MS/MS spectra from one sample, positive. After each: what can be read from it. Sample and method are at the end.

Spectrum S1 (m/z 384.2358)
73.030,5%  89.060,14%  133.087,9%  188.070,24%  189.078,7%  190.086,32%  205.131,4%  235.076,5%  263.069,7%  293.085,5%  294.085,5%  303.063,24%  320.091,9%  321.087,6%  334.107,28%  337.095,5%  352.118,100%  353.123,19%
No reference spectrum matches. No formula scored well. Low-mass fragments fit 133.087 C6H13O3+, 89.060 C4H9O2+. Elutes at 4.2 min.

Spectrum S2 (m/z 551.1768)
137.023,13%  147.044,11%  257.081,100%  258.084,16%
Likely Isoliquiritin apioside, O=C(C=Cc1ccc(OC2OC(CO)C(O)C(O)C2OC2OCC(O)(CO)C2O)cc1)c1ccc(O)cc1O or a close isomer (C26H30O13, [M+H]+). Class: Flavonoids. Estimated probability 0.72. Elutes at 4.2 min.
Ranked candidates for C26H30O13 [M+H]+: Neoliquiritin 2''-apioside, O=C1CC(c2ccc(O)cc2)Oc2cc(OC3OC(CO)C(O)C(O)C3OC3OCC(O)(CO)C3O)ccc21 (0.26) | Liquiritin apioside, O=C1CC(c2ccc(OC3OC(CO)C(O)C(O)C3OC3OCC(O)(CO)C3O)cc2)Oc2cc(O)ccc21 (0.16) | Isoliquiritin apioside, O=C(C=Cc1ccc(OC2OC(CO)C(O)C(O)C2OC2OCC(O)(CO)C2O)cc1)c1ccc(O)cc1O (0.09) | Liguiritigenin-7-O-apiosyl-4'-O-glucoside, O=C1CC(c2ccc(OC3OC(CO)C(O)C(O)C3O)cc2)Oc2cc(OC3OCC(O)(CO)C3O)ccc21 (0.05) | not listed (0.44)
Annotated peaks: 137.023 = C7H5O3+ | 147.044 = C9H7O2+ | 257.081 = C15H13O4+

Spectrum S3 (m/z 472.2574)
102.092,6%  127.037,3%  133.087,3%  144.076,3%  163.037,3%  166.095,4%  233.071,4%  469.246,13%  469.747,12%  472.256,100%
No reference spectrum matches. No formula scored well. Low-mass fragments fit 133.087 C6H13O3+, 102.092 C5H12NO+. Commonly read as 133.087 (polyethylene glycol unit), though other structures fit. Elutes at 4.3 min.

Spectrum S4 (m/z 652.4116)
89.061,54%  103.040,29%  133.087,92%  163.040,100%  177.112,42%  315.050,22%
[M+NH4]+ of C28H58O15, probably HO-PEG14-OH, OCCOCCOCCOCCOCCOCCOCCOCCOCCOCCOCCOCCOCCOCCO. Elutes at 4.0 min.

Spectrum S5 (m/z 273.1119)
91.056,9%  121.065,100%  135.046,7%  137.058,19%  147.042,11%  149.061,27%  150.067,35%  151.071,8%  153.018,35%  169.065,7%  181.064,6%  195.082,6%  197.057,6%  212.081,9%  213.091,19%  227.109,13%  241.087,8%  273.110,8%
Ion C16H17O4+, likely [M+H]+ of C16H16O4; structure open. Estimated probability 0.77. Elutes at 4.0 min.
Annotated peaks: 121.065 = C8H9O+ | 149.061 = C9H9O2+ | 153.018 = C7H5O4+ | 169.065 = C12H9O+ | 181.064 = C13H9O+ | 213.091 = C14H13O2+ | 241.087 = C15H13O3+ | 273.110 = C16H17O4+ (precursor)

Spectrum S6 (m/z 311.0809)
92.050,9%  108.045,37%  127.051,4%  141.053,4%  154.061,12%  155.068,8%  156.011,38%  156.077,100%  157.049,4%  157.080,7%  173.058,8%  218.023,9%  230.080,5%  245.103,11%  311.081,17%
[M+H]+ of C12H14N4O4S, probably Sulfadimethoxine, COc1cc(NS(=O)(=O)c2ccc(N)cc2)nc(OC)n1. Class: Benzene and substituted derivatives. Estimated probability 0.79. Elutes at 4.3 min.
Ranked candidates for C12H14N4O4S [M+H]+: Sulfadimethoxine, COc1cc(NS(=O)(=O)c2ccc(N)cc2)nc(OC)n1 (0.79) | sulphamoprine, COc1cc(OC)nc(NS(=O)(=O)c2ccc(N)cc2)n1 (0.09) | Sulfadoxine, COc1ncnc(NS(=O)(=O)c2ccc(N)cc2)c1OC (0.05) | not listed (0.07)
Annotated peaks: 92.050 = C6H6N+ | 108.045 = C6H6NO+ | 154.061 = C6H8N3O2+ | 156.011 = C6H6NO2S+ | 156.077 = C6H10N3O2+ | 218.023 = C6H8N3O4S+ | 245.103 = C12H13N4O2+ | 311.081 = C12H15N4O4S+ (precursor)

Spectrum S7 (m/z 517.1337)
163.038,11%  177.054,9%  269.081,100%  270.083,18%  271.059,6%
Likely Isochlorogenic acid A, O=C(C=Cc1ccc(O)c(O)c1)OC1CC(O)(C(=O)O)CC(OC(=O)C=Cc2ccc(O)c(O)c2)C1O or a close isomer (C25H24O12, [M+H]+). A better scan would help confirm this. Estimated probability 0.87. Elutes at 4.6 min.
Ranked candidates for C25H24O12 [M+H]+: Isochlorogenic acid A, O=C(C=Cc1ccc(O)c(O)c1)OC1CC(O)(C(=O)O)CC(OC(=O)C=Cc2ccc(O)c(O)c2)C1O (0.35) | Cynarin, O=C(C=Cc1ccc(O)c(O)c1)OC1CC(OC(=O)C=Cc2ccc(O)c(O)c2)(C(=O)O)CC(O)C1O (0.09) | O=C(C=Cc1ccc(O)c(O)c1)OC1CC(OC(=O)C=Cc2ccc(O)c(O)c2)C(O)C(O)(C(=O)O)C1 (0.08) | 3,4-di-O-caffeoylquinic acid, O=C(C=Cc1ccc(O)c(O)c1)OC1CC(O)(C(=O)O)CC(O)C1OC(=O)C=Cc1ccc(O)c(O)c1 (0.07) | O=C(C=Cc1ccc(O)c(O)c1)OC1CC(O)(C(=O)O)CC(O)C1OC(=O)C=Cc1cccc(O)c1O (0.04) | not listed (0.37)
Annotated peaks: 269.081 = C16H13O4+

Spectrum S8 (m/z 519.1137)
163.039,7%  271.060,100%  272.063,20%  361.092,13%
Likely O=C(O)CC(=O)OCC1OC(Oc2cc(O)c3c(=O)cc(-c4ccc(O)cc4)oc3c2)C(O)C(O)C1O or a close isomer (C24H22O13, [M+H]+). Estimated probability 0.81. Elutes at 4.4 min.
Annotated peaks: 163.039 = C9H7O3+ | 271.060 = C15H11O5+ | 361.092 = C18H17O8+

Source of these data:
Source given for the study: food metagenome
Instrument: maXis
Method: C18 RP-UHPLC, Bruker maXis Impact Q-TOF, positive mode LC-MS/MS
Extract: ethanol
Material: food and beverage
Dataset: Global Foodomics dataset 3500
MassIVE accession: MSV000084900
